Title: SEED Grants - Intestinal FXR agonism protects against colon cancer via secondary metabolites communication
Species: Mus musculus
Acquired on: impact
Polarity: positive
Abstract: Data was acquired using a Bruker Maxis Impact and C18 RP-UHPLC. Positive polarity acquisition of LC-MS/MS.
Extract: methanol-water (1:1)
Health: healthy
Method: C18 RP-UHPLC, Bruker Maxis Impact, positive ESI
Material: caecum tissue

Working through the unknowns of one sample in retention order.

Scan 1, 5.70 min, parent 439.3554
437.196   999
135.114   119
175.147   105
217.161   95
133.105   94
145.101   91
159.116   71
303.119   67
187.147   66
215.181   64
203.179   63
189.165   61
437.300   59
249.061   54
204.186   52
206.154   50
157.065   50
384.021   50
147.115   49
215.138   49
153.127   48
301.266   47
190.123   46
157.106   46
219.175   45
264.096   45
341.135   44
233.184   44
Ion formula C30H47O2+; adduct and structure open. A better scan would help confirm this. Much of the strong signal is not assigned to this ion.

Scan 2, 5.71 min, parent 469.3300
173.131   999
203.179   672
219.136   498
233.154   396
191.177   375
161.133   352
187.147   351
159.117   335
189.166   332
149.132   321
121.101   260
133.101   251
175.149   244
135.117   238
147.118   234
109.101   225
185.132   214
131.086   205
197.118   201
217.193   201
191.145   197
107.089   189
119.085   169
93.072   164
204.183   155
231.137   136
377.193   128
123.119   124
Ion formula C30H45O4+; adduct and structure open. Class: Prenol lipids. (p = 1.00).
Peak formulas, by exact mass: 109.101 = C8H13+; 119.085 = C9H11+; 121.101 = C9H13+; 131.086 = C10H11+; 133.101 = C10H13+; 135.117 = C10H15+; 147.118 = C11H15+; 149.132 = C11H17+; 159.117 = C12H15+; 161.133 = C12H17+; 175.149 = C13H19+; 197.118 = C11H17O3+; 203.179 = C15H23+; 231.137 = C15H19O2+; 233.154 = C15H21O2+

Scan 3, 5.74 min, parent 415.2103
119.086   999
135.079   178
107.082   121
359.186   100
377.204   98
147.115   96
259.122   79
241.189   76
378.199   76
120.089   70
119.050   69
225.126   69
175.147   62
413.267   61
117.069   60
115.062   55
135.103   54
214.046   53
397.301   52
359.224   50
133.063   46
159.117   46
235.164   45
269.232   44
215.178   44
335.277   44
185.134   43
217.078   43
Ion formula C24H31O6+; adduct and structure open. A better scan would help confirm this. (p = 0.93).
Peak formulas, by exact mass: 119.050 = C8H7O+; 119.086 = C9H11+; 159.117 = C12H15+; 359.186 = C21H27O5+ (C3H4O lost)

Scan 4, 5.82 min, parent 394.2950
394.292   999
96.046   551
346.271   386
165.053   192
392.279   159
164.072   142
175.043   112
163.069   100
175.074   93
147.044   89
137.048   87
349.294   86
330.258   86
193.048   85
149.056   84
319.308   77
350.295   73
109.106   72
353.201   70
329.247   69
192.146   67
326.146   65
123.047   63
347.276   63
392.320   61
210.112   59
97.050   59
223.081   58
No confident formula. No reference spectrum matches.

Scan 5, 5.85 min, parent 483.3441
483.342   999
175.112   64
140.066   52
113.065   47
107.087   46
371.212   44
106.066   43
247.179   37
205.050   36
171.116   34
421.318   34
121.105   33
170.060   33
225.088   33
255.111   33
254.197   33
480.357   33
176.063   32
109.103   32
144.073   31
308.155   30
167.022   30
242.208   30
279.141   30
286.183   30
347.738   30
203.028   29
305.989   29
Tentative composition C29H48NaO4+.

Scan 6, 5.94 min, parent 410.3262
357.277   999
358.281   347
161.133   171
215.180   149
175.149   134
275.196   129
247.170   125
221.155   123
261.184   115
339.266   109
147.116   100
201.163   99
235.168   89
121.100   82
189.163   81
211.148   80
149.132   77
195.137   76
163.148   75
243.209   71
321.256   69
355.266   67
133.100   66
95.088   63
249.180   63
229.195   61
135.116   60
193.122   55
Ion formula C24H44NO4+; adduct and structure open. A better scan would help confirm this.

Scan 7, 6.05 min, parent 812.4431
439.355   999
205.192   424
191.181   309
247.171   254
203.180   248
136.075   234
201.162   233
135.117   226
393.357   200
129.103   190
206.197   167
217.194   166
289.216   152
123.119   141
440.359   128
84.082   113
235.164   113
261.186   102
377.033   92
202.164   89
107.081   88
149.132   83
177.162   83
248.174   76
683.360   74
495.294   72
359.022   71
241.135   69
Tentative composition C41H66NO15+. A better scan would help confirm this.

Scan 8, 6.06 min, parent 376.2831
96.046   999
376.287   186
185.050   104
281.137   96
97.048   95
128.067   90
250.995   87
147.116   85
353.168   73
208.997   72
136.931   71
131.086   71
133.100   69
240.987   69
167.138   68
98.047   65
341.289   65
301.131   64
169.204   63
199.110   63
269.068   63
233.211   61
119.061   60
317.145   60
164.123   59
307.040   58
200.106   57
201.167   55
Tentative composition C23H38NO3+. A better scan would help confirm this. Much of the strong signal is not assigned to this ion.

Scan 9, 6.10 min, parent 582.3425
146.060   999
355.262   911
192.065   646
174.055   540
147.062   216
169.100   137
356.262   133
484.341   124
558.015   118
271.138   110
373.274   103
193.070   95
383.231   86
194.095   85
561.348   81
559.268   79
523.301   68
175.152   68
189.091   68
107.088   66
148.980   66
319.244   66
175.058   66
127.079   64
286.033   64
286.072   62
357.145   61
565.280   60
Ion formula C34H48NO7+; adduct and structure open. A better scan would help confirm this.

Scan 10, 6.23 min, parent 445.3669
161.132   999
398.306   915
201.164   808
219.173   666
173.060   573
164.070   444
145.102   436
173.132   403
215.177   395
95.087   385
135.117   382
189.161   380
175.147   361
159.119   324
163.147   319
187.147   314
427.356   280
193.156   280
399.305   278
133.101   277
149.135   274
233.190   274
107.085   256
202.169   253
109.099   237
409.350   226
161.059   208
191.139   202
Ion formula C29H49O3+; adduct and structure open. A better scan would help confirm this.

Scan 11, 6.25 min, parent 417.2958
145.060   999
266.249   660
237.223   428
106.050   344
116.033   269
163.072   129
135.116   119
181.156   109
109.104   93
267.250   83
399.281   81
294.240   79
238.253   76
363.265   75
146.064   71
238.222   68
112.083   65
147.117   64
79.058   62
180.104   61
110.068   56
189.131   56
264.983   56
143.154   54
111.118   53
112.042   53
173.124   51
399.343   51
Tentative composition C21H41N2O6+. A better scan would help confirm this.

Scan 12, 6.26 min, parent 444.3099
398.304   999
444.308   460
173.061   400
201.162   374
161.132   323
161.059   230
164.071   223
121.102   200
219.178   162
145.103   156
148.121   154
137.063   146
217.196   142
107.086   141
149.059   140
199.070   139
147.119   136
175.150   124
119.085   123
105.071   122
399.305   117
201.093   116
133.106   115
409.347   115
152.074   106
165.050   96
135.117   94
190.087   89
Tentative composition C27H42NO4+.

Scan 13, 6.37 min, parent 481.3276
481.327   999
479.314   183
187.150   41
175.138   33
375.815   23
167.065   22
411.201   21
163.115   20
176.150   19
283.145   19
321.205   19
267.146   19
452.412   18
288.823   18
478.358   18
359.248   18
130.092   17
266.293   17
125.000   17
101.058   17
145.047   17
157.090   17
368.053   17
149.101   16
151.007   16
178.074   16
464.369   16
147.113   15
Tentative composition C29H46NaO4+. This ion alone may not settle the call.

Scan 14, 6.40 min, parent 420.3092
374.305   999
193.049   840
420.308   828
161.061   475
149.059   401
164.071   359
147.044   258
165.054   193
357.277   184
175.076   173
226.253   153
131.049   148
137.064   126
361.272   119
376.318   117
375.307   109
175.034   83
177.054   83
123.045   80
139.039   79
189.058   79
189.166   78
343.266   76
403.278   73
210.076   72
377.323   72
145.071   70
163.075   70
Mass differences fit CH2O2 to 374.305. By mass alone: 139.039 C7H7O3+, 131.049 C9H7O+. No confident formula. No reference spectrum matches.

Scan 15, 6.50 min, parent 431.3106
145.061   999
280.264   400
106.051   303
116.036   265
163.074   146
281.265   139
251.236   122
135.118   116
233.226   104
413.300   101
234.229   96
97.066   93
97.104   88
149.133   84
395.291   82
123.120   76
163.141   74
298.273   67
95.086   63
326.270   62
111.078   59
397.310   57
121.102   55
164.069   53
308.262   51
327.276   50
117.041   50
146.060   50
Tentatively N-3-hydroxy-13-methyl-hexadecanoyl glycyl-serine, CC(C)CCCCCCCCCCCC(O)CC(=O)NCC(=O)NC(CO)C(=O)O or a related isomer (C22H42N2O6, [M+H]+). Class: Carboxylic acids and derivatives. (p = 0.63).
Peak formulas, by exact mass: 95.086 = C7H11+; 97.066 = C6H9O+; 135.118 = C10H15+; 145.061 = C5H9N2O3+; 146.060 = C9H8NO+; 149.133 = C11H17+; 233.226 = C17H29+ (C5H14N2O6 lost); 280.264 = C18H34NO+ (C4H9NO5 lost); 298.273 = C18H36NO2+ (C4H7NO4 lost); 326.270 = C19H36NO3+ (C3H7NO3 lost); 395.291 = C22H39N2O4+ (2 H2O lost); 413.300 = C22H41N2O5+ (H2O lost)
Candidates for C22H42N2O6 [M+H]+, with the chance of each: N-3-hydroxy-13-methyl-hexadecanoyl glycyl-serine, CC(C)CCCCCCCCCCCC(O)CC(=O)NCC(=O)NC(CO)C(=O)O 0.63; CCCCCCCCCCCCCCC(O)CC(=O)NCC(=O)NC(CO)C(=O)O (in silico) 0.04; none of these 0.33

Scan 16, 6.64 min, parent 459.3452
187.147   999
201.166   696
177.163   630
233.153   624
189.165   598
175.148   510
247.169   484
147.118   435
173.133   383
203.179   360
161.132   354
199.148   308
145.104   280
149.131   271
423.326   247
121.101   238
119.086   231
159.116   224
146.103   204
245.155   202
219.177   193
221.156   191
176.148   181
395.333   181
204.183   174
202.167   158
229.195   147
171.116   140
Ion C29H47O4+, likely [M+H]+ of C29H46O4; structure open.

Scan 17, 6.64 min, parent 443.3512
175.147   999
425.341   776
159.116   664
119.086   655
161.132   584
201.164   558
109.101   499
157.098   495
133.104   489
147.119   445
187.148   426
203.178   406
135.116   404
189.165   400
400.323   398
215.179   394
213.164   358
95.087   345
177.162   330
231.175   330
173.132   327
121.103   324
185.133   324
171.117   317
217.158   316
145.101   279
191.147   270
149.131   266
Ion formula C29H47O3+; adduct and structure open. A better scan would help confirm this.

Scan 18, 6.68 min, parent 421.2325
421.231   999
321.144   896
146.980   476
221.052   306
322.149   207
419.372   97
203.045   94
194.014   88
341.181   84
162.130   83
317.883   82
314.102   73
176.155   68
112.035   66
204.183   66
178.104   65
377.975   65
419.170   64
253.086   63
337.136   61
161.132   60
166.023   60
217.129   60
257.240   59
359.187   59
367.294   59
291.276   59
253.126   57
Tentatively Tri(butoxyethyl)phosphate, CCCCOCCOP(=O)(OCCOCCCC)OCCOCCCC (C18H39O7P, [M+Na]+).

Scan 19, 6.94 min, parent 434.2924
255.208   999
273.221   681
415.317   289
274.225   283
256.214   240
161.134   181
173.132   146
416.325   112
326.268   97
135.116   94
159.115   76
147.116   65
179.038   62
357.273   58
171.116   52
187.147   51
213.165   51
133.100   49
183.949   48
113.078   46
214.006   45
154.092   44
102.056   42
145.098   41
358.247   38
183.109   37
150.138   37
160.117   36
Ion formula C22H44NO5S+; adduct and structure open. A better scan would help confirm this.
